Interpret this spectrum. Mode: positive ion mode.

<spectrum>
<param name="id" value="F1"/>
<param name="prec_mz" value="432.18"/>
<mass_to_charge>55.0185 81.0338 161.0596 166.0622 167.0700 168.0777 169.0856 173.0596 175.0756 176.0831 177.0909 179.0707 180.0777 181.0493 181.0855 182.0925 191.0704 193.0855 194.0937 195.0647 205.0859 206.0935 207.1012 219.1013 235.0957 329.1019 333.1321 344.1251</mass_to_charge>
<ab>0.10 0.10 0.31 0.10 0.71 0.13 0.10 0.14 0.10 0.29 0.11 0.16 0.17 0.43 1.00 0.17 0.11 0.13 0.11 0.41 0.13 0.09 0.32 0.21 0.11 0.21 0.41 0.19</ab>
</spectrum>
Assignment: Small ions: 81.0338 C5H5O+, 55.0185 C3H3O+. No formula scored well. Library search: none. Retention time: 3.6 min.

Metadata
Source: Euphorbiaceae
Acquired on: Q-Exactive Plus
Preparation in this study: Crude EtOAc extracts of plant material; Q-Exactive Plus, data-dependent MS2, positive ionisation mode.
Setting: New Caledonia
Extract: ethyl acetate
Material: plant crude extract
Method: Q-Exactive Plus, ddMS2, positive mode
Title: New Caledonian Euphorbiaceae part1
